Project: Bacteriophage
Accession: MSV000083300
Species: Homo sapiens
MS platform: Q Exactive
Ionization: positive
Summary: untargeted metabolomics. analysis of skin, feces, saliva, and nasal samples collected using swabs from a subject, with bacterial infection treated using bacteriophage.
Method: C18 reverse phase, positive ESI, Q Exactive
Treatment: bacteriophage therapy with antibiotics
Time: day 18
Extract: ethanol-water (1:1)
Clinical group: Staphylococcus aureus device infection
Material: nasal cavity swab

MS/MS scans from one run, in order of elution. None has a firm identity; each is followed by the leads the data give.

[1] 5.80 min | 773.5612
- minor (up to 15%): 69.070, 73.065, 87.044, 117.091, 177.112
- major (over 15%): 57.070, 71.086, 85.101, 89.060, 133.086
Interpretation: Tentative composition C39H81O14+. Confidence 0.82.
Peak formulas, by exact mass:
57.070 C4H9+
69.070 C5H9+
71.086 C5H11+
73.065 C4H9O+
85.101 C6H13+
87.044 C4H7O2+
89.060 C4H9O2+
117.091 C6H13O2+
133.086 C6H13O3+
177.112 C8H17O4+

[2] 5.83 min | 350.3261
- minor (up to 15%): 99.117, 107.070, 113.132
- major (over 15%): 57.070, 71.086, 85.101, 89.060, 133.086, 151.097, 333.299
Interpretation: [M+NH4]+ of C19H40O4; a weak lead is 2-[2-(2-tridecoxyethoxy)ethoxy]ethanol, CCCCCCCCCCCCCOCCOCCOCCO or something close to it. Confidence 0.58.
Peak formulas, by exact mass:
57.070 C4H9+
71.086 C5H11+
85.101 C6H13+
99.117 C7H15+
107.070 C4H11O3+
113.132 C8H17+
151.097 C6H15O4+
333.299 C19H41O4+ (loss of NH3)
Structure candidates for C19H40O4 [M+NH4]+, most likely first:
2-[2-(2-tridecoxyethoxy)ethoxy]ethanol, CCCCCCCCCCCCCOCCOCCOCCO, p=58%
2-[2-[2-(11-methyldodecoxy)ethoxy]ethoxy]ethanol, CC(C)CCCCCCCCCCOCCOCCOCCO, p=7%
other, p=35%

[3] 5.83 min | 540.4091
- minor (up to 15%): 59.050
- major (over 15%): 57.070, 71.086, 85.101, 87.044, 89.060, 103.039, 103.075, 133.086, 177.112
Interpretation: [M+NH4]+ of C27H54O9; a weak lead is CCCCCCCCCCCCCOCCOCCOCCOCCOCCOCCOCC(=O)O or something close to it. Confidence 0.68.
Peak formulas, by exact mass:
57.070 C4H9+
59.050 C3H7O+
71.086 C5H11+
85.101 C6H13+
87.044 C4H7O2+
89.060 C4H9O2+
103.039 C4H7O3+
103.075 C5H11O2+
133.086 C6H13O3+
177.112 C8H17O4+
Structure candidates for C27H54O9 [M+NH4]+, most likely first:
CCCCCCCCCCCCCOCCOCCOCCOCCOCCOCCOCC(=O)O, p=68%
other, p=32%

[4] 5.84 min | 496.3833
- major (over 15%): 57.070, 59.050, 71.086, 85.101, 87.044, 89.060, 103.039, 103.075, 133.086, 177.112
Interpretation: [M+NH4]+ of C25H50O8; a weak lead is CCCCCCCCCCCCCOCCOCCOCCOCCOCCOCC(=O)O or something close to it. Likely class: Carboxylic acids and derivatives. Confidence 0.60.
Peak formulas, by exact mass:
57.070 C4H9+
59.050 C3H7O+
71.086 C5H11+
85.101 C6H13+
87.044 C4H7O2+
89.060 C4H9O2+
103.039 C4H7O3+
103.075 C5H11O2+
133.086 C6H13O3+
177.112 C8H17O4+
Structure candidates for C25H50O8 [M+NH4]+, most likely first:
CCCCCCCCCCCCCOCCOCCOCCOCCOCCOCC(=O)O, p=60%
other, p=40%

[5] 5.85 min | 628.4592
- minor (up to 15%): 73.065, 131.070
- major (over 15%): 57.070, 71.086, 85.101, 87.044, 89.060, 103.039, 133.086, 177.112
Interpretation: [M+NH4]+ of C31H62O11; a weak lead is CCCCCCCCCCCCCOCCOCCOCCOCCOCCOCCOCCOCCOCC(=O)O or something close to it. Likely class: Carboxylic acids and derivatives. Confidence 0.58.
Peak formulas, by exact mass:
57.070 C4H9+
71.086 C5H11+
73.065 C4H9O+
85.101 C6H13+
87.044 C4H7O2+
89.060 C4H9O2+
103.039 C4H7O3+
131.070 C6H11O3+
133.086 C6H13O3+
177.112 C8H17O4+
Structure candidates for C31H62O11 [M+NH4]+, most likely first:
CCCCCCCCCCCCCOCCOCCOCCOCCOCCOCCOCCOCCOCC(=O)O, p=58%
other, p=42%

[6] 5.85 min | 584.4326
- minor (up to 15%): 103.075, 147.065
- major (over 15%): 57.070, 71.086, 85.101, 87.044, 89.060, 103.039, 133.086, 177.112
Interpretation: Fragments with one fitting formula: 147.065 C6H11O4+, 133.086 C6H13O3+, 103.075 C5H11O2+, 103.039 C4H7O3+, 89.060 C4H9O2+, 87.044 C4H7O2+, 85.101 C6H13+, 71.086 C5H11+, 57.070 C4H9+. Often a marker: 133.086 (polyethylene glycol unit), 89.060 (polyethylene glycol unit); isomers are possible.

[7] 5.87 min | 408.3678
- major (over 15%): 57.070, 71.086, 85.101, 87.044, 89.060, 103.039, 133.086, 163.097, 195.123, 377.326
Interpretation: [M+NH4]+ of C22H46O5; a weak lead is 2-[2-[2-(2-tetradecoxyethoxy)ethoxy]ethoxy]ethanol, CCCCCCCCCCCCCCOCCOCCOCCOCCO or something close to it. Confidence 0.52.
Peak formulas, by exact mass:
57.070 C4H9+
71.086 C5H11+
85.101 C6H13+
87.044 C4H7O2+
103.039 C4H7O3+
163.097 C7H15O4+
195.123 C8H19O5+
377.326 C21H45O5+ (loss of CH5N)
Structure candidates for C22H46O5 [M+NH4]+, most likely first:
2-[2-[2-(2-tetradecoxyethoxy)ethoxy]ethoxy]ethanol, CCCCCCCCCCCCCCOCCOCCOCCOCCO, p=20%
other, p=80%

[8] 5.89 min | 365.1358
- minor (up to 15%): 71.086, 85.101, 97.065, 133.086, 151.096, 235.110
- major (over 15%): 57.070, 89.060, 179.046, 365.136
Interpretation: Candidate ion formulas, none certain: C15H26O8P+, score 0.65; C20H22NaO5+, score 0.31. If right, neutral C15H25O8P, [M+H]+. Assuming C15H26O8P+: assigned ions: 235.110 C10H20O4P+, 179.046 C6H12O4P+, 151.096 C6H15O4+, 133.086 C6H13O3+, 97.065 C6H9O+, 89.060 C4H9O2+, 85.101 C6H13+, 71.086 C5H11+, 57.070 C4H9+.

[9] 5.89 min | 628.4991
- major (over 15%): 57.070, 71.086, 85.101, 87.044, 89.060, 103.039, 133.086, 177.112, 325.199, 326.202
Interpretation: [M+NH4]+ of C32H66O10; a weak lead is CCCCCCCCCCCCCCOCCOCCOCCOCCOCCOCCOCCOCCOCCO or something close to it. Confidence 0.51.
Peak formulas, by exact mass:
57.070 C4H9+
71.086 C5H11+
85.101 C6H13+
87.044 C4H7O2+
89.060 C4H9O2+
103.039 C4H7O3+
133.086 C6H13O3+
177.112 C8H17O4+
Structure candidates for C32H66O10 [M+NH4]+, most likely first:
CCCCCCCCCCCCCCOCCOCCOCCOCCOCCOCCOCCOCCOCCO, p=51%
CCCCCCCCCCCCOCCCCOCCOCCOCCOCCOCCOCCOCCOCCO, p=3%
other, p=46%

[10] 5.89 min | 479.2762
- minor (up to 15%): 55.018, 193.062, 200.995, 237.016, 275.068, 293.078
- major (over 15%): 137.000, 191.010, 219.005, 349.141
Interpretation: Candidate ion formulas, none certain: C23H44O8P+, score 0.74; C28H40NaO5+, score 0.13. If right, neutral C23H43O8P, [M+H]+. Assuming C23H44O8P+: fragments: 349.141 C15H26O7P+, 293.078 C11H18O7P+, 237.016 C7H10O7P+, 219.005 C7H8O6P+, 200.995 C7H6O5P+, 193.062 C7H14O4P+, 191.010 C6H8O5P+, 137.000 C3H6O4P+, 55.018 C3H3O+.

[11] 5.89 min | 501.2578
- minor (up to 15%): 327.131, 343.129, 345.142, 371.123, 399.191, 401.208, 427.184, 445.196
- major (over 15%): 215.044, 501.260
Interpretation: Neutral losses: C4H8 to 445.196.

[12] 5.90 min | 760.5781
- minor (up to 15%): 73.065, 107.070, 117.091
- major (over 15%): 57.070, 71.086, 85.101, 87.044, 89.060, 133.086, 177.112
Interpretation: [M+NH4]+ of C38H78O13; a weak lead is CCCCCCCCCCCCCCOCCOCCOCCOCCOCCOCCOCCOCCOCCOCCOCCOCCO or something close to it. Confidence 0.53.
Peak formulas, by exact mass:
57.070 C4H9+
71.086 C5H11+
73.065 C4H9O+
85.101 C6H13+
87.044 C4H7O2+
89.060 C4H9O2+
107.070 C4H11O3+
117.091 C6H13O2+
133.086 C6H13O3+
177.112 C8H17O4+
Structure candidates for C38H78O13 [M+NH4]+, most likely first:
CCCCCCCCCCCCCCOCCOCCOCCOCCOCCOCCOCCOCCOCCOCCOCCOCCO, p=53%
other, p=47%

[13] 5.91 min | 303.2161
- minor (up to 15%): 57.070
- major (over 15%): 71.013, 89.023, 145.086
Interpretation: Tentatively dibutyl 2-butoxybutanedioate, CCCCOC(=O)CC(OCCCC)C(=O)OCCCC (C16H30O5, [M+H]+). Confidence 0.60.
Peak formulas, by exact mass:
57.070 C4H9+
71.013 C3H3O2+
89.023 C3H5O3+
145.086 C7H13O3+
Structure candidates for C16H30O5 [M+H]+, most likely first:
dibutyl 2-butoxybutanedioate, CCCCOC(=O)CC(OCCCC)C(=O)OCCCC, p=60%
bis(2-methylpropyl) 2-(2-methylpropoxy)butanedioate, CC(C)COC(=O)CC(OCC(C)C)C(=O)OCC(C)C, p=9%
other, p=31%

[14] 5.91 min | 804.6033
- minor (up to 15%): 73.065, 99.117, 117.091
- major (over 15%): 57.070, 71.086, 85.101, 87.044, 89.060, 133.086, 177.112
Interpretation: [M+NH4]+ of C40H82O14; a weak lead is CCCCCCCCCCCCCCOCCOCCOCCOCCOCCOCCOCCOCCOCCOCCOCCOCCOCCO or something close to it. Likely class: Organooxygen compounds. Confidence 0.52.
Peak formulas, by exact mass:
57.070 C4H9+
71.086 C5H11+
73.065 C4H9O+
85.101 C6H13+
87.044 C4H7O2+
89.060 C4H9O2+
99.117 C7H15+
117.091 C6H13O2+
133.086 C6H13O3+
177.112 C8H17O4+
Structure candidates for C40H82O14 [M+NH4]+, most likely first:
CCCCCCCCCCCCCCOCCOCCOCCOCCOCCOCCOCCOCCOCCOCCOCCOCCOCCO, p=52%
other, p=48%

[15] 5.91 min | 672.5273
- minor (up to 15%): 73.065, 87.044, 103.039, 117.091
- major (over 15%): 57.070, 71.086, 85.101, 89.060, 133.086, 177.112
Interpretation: [M+NH4]+ of C34H70O11; a weak lead is CCCCCCCCCCCCCCOCCOCCOCCOCCOCCOCCOCCOCCOCCOCCO or something close to it. Confidence 0.59.
Peak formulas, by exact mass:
57.070 C4H9+
71.086 C5H11+
73.065 C4H9O+
85.101 C6H13+
87.044 C4H7O2+
89.060 C4H9O2+
103.039 C4H7O3+
117.091 C6H13O2+
133.086 C6H13O3+
177.112 C8H17O4+
Structure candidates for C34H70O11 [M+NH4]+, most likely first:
CCCCCCCCCCCCCCOCCOCCOCCOCCOCCOCCOCCOCCOCCOCCO, p=59%
other, p=41%

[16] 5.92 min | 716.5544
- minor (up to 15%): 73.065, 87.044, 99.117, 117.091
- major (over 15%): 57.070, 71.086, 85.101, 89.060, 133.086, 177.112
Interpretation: [M+NH4]+ of C36H74O12; a weak lead is CCCCCCCCCCCCCCOCCOCCOCCOCCOCCOCCOCCOCCOCCOCCOCCO or something close to it. Confidence 0.56.
Peak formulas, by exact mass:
57.070 C4H9+
71.086 C5H11+
73.065 C4H9O+
85.101 C6H13+
87.044 C4H7O2+
89.060 C4H9O2+
99.117 C7H15+
117.091 C6H13O2+
133.086 C6H13O3+
177.112 C8H17O4+
Structure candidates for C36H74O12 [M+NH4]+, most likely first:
CCCCCCCCCCCCCCOCCOCCOCCOCCOCCOCCOCCOCCOCCOCCOCCO, p=56%
other, p=44%

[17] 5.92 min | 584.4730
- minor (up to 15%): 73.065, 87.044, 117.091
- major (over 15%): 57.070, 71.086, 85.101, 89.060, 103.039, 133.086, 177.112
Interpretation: [M+NH4]+ of C30H62O9; a weak lead is CCCCCCCCCCCCCCOCCOCCOCCOCCOCCOCCOCCOCCO or something close to it. Confidence 0.51.
Peak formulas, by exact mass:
57.070 C4H9+
71.086 C5H11+
73.065 C4H9O+
85.101 C6H13+
87.044 C4H7O2+
89.060 C4H9O2+
103.039 C4H7O3+
117.091 C6H13O2+
133.086 C6H13O3+
177.112 C8H17O4+
Structure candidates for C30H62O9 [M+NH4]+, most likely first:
CCCCCCCCCCCCCCOCCOCCOCCOCCOCCOCCOCCOCCO, p=51%
other, p=49%

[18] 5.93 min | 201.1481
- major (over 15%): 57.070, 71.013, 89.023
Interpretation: C11H21O3+; most likely C11H20O3 as [M+H]+. No structure assigned. Confidence 0.88.
Peak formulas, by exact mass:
57.070 C4H9+
71.013 C3H3O2+
89.023 C3H5O3+
Structure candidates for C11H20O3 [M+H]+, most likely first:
octyl 3-oxopropanoate, CCCCCCCCOC(=O)CC=O, p=11%
butyl 3-butoxyprop-2-enoate, CCCCOC=CC(=O)OCCCC, p=9%
other, p=80%

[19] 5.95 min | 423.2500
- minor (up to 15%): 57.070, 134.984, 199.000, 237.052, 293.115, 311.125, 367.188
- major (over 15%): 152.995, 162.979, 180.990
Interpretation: Tentatively dibutyl 2-dibutoxyphosphorylbutanedioate, CCCCOC(=O)CC(C(=O)OCCCC)P(=O)(OCCCC)OCCCC (C20H39O7P, [M+H]+). Likely class: Organic phosphonic acids and derivatives. Confidence 0.63.
Peak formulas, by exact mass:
152.995 C3H6O5P+
162.979 C4H4O5P+
180.990 C4H6O6P+
199.000 C4H8O7P+
237.052 C8H14O6P+
Structure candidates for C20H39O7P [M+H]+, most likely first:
dibutyl 2-dibutoxyphosphorylbutanedioate, CCCCOC(=O)CC(C(=O)OCCCC)P(=O)(OCCCC)OCCCC, p=63%
other, p=37%

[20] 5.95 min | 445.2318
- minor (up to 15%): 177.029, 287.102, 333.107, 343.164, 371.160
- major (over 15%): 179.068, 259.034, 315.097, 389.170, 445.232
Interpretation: Tentatively dibutyl 2-dibutoxyphosphorylbutanedioate, CCCCOC(=O)CC(C(=O)OCCCC)P(=O)(OCCCC)OCCCC (C20H39O7P, [M+Na]+). Confidence 0.54.
Peak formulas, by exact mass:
177.029 C4H11NaO4P+
179.068 C8H12NaO3+
259.034 C8H13NaO6P+
287.102 C11H21NaO5P+
315.097 C12H21NaO6P+
333.107 C12H23NaO7P+
343.164 C15H29NaO5P+
371.160 C16H29NaO6P+ (loss of C4H10O)
389.170 C16H31NaO7P+ (loss of C4H8)
445.232 precursor
Structure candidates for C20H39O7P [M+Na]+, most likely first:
dibutyl 2-dibutoxyphosphorylbutanedioate, CCCCOC(=O)CC(C(=O)OCCCC)P(=O)(OCCCC)OCCCC, p=54%
CC(C)COC(=O)CC(C(=O)OCC(C)C)P(=O)(OCC(C)C)OCC(C)C (in silico), p=6%
other, p=40%

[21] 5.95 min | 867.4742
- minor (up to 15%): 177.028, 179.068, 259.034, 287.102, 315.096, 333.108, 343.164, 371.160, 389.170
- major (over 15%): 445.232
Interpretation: Tentative composition C40H78NaO14P2+. Confidence 0.73.
Peak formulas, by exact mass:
179.068 C8H12NaO3+
259.034 C8H13NaO6P+
315.096 C12H21NaO6P+
343.164 C15H29NaO5P+
389.170 C16H31NaO7P+
445.232 C20H39NaO7P+

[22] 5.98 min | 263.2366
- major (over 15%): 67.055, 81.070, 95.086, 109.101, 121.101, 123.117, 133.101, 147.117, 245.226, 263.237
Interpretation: Ion formula C18H31O+; adduct and structure open. Likely class: Fatty Acyls. Confidence 1.00.
Peak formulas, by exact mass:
67.055 C5H7+
81.070 C6H9+
95.086 C7H11+
109.101 C8H13+
121.101 C9H13+
123.117 C9H15+
133.101 C10H13+
147.117 C11H15+
245.226 C18H29+ (loss of H2O)
263.237 precursor

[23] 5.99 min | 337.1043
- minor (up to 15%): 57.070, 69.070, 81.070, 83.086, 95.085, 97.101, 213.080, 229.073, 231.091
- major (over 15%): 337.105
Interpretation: Tentative composition C18H18NaO5+. Confidence 0.73.
Peak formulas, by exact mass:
57.070 C4H9+
69.070 C5H9+
81.070 C6H9+
83.086 C6H11+
95.085 C7H11+
97.101 C7H13+
337.105 precursor

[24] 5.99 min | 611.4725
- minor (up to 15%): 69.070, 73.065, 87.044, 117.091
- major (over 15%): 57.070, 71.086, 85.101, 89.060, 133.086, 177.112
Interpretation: [M+H]+ of C32H66O10; a weak lead is CCCCCCCCCCCCCCOCCOCCOCCOCCOCCOCCOCCOCCOCCO or something close to it. Confidence 0.56.
Peak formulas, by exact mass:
57.070 C4H9+
69.070 C5H9+
71.086 C5H11+
73.065 C4H9O+
85.101 C6H13+
87.044 C4H7O2+
89.060 C4H9O2+
117.091 C6H13O2+
133.086 C6H13O3+
177.112 C8H17O4+
Structure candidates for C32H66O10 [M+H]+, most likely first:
CCCCCCCCCCCCCCOCCOCCOCCOCCOCCOCCOCCOCCOCCO, p=56%
other, p=44%

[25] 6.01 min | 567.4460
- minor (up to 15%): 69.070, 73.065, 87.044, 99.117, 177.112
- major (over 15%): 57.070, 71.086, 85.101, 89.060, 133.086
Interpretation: [M+H]+ of C30H62O9; a weak lead is CCCCCCCCCCCCCCOCCOCCOCCOCCOCCOCCOCCOCCO or something close to it. Likely class: Organooxygen compounds. Confidence 0.52.
Peak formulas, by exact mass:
57.070 C4H9+
69.070 C5H9+
71.086 C5H11+
73.065 C4H9O+
85.101 C6H13+
87.044 C4H7O2+
89.060 C4H9O2+
99.117 C7H15+
133.086 C6H13O3+
177.112 C8H17O4+
Structure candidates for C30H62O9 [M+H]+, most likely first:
CCCCCCCCCCCCCCOCCOCCOCCOCCOCCOCCOCCOCCO, p=52%
other, p=48%

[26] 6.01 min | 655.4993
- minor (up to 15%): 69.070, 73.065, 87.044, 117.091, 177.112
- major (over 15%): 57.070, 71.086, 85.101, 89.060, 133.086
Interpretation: [M+H]+ of C34H70O11; a weak lead is CCCCCCCCCCCCCCOCCOCCOCCOCCOCCOCCOCCOCCOCCOCCO or something close to it. Confidence 0.68.
Peak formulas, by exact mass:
57.070 C4H9+
69.070 C5H9+
71.086 C5H11+
73.065 C4H9O+
85.101 C6H13+
87.044 C4H7O2+
89.060 C4H9O2+
117.091 C6H13O2+
133.086 C6H13O3+
177.112 C8H17O4+
Structure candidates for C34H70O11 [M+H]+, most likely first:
CCCCCCCCCCCCCCOCCOCCOCCOCCOCCOCCOCCOCCOCCOCCO, p=68%
other, p=32%

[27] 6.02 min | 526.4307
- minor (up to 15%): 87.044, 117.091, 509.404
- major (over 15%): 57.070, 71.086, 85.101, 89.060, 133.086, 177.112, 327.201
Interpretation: [M+NH4]+ of C27H56O8; a weak lead is CCCCCCCCCCCCCOCCOCCOCCOCCOCCOCCOCCO or something close to it. Confidence 0.69.
Peak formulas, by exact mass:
57.070 C4H9+
71.086 C5H11+
85.101 C6H13+
87.044 C4H7O2+
327.201 C14H31O8+
509.404 C27H57O8+ (loss of NH3)
Structure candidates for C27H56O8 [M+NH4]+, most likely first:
CCCCCCCCCCCCCOCCOCCOCCOCCOCCOCCOCCO, p=69%
CC(C)CCCCCCCCCCOCCOCCOCCOCCOCCOCCOCCO, p=4%
other, p=27%

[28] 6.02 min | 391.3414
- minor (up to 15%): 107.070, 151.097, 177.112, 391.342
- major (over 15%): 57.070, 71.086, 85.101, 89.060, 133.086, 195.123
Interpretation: [M+H]+ of C22H46O5; a weak lead is 2-[2-[2-(2-tetradecoxyethoxy)ethoxy]ethoxy]ethanol, CCCCCCCCCCCCCCOCCOCCOCCOCCO or something close to it. Confidence 0.65.
Peak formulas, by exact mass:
57.070 C4H9+
71.086 C5H11+
85.101 C6H13+
107.070 C4H11O3+
151.097 C6H15O4+
195.123 C8H19O5+
391.342 precursor
Structure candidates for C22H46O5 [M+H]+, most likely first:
2-[2-[2-(2-tetradecoxyethoxy)ethoxy]ethoxy]ethanol, CCCCCCCCCCCCCCOCCOCCOCCOCCO, p=65%
other, p=35%

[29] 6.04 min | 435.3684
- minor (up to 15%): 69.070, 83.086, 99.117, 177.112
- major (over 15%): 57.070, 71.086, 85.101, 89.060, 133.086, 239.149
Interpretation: [M+H]+ of C24H50O6; a weak lead is CCCCCCCCCCCCCCOCCOCCOCCOCCOCCO or something close to it. Confidence 0.54.
Peak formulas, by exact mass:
57.070 C4H9+
69.070 C5H9+
71.086 C5H11+
83.086 C6H11+
85.101 C6H13+
99.117 C7H15+
239.149 C10H23O6+
Structure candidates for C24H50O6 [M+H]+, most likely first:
CCCCCCCCCCCCCCOCCOCCOCCOCCOCCO, p=54%
other, p=46%

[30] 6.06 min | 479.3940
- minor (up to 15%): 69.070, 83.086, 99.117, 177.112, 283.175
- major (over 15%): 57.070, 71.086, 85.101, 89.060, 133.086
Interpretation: [M+H]+ of C26H54O7; a weak lead is 3,6,9,12,15,18-Hexaoxadotriacontan-1-ol, CCCCCCCCCCCCCCOCCOCCOCCOCCOCCOCCO or something close to it. Likely class: Organooxygen compounds. Confidence 0.66.
Peak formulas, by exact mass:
57.070 C4H9+
71.086 C5H11+
83.086 C6H11+
85.101 C6H13+
283.175 C12H27O7+
Structure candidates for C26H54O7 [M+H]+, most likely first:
3,6,9,12,15,18-Hexaoxadotriacontan-1-ol, CCCCCCCCCCCCCCOCCOCCOCCOCCOCCOCCO, p=66%
other, p=34%

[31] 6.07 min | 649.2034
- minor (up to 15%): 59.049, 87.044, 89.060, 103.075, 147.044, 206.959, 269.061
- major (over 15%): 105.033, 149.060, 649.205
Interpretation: Candidate ion formulas, none certain: C33H33N2O12+, score 0.10. Fragments with one fitting formula: 87.044 C4H7O2+.

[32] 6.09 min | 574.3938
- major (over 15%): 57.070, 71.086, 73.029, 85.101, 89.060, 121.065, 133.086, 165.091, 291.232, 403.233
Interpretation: [M+NH4]+ of C30H52O9; a weak lead is CCCCCCCCCc1ccc(OCCOCCOCCOCCOCCOCCOCCC(=O)O)cc1 or something close to it. Confidence 0.52.
Peak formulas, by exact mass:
57.070 C4H9+
71.086 C5H11+
73.029 C3H5O2+
85.101 C6H13+
89.060 C4H9O2+
121.065 C8H9O+
133.086 C6H13O3+
165.091 C10H13O2+
291.232 C19H31O2+
403.233 C20H35O8+
Structure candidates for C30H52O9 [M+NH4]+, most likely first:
CCCCCCCCCc1ccc(OCCOCCOCCOCCOCCOCCOCCC(=O)O)cc1, p=21%
CCCCCCCCCc1ccc(OCCOCCOCCOCCOCCOCCOCCOC=O)cc1 (in silico), p=5%
other, p=74%

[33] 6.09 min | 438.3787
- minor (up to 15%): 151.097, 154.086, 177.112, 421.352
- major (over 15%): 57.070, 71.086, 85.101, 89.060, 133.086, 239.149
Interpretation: C23H52NO6+; most likely C23H48O6 as [M+NH4]+. No structure assigned. Likely class: Organooxygen compounds. Confidence 0.89.
Peak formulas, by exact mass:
57.070 C4H9+
71.086 C5H11+
85.101 C6H13+
151.097 C6H15O4+
154.086 C8H12NO2+
239.149 C10H23O6+
421.352 C23H49O6+ (loss of NH3)
Structure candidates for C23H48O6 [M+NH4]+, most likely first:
2-[2-[2-[2-(2-tridecoxyethoxy)ethoxy]ethoxy]ethoxy]ethanol, CCCCCCCCCCCCCOCCOCCOCCOCCOCCO, p=30%
CCCCCCCCCCCC(C)OCCOCCOCCOCCOCCO (in silico), p=7%
other, p=63%

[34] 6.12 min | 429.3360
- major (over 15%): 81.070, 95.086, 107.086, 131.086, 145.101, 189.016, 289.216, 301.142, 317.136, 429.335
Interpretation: C28H45O3+; most likely C28H44O3 as [M+H]+. No structure assigned. Confidence 0.85.
Peak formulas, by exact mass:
81.070 C6H9+
95.086 C7H11+
107.086 C8H11+
131.086 C10H11+
145.101 C11H13+
289.216 C19H29O2+
429.335 precursor
Structure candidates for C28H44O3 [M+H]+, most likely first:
Ergosterol peroxide, CC(C)C(C)C=CC(C)C1CCC2C1(C)CCC1C23C=CC2(CC(O)CCC12C)OO3, p=17%
CCCCCCCCC(=O)OC1CCC2(C)C(=CCC3C4CCC(=O)C4(C)CCC32)C1, p=6%
other, p=77%
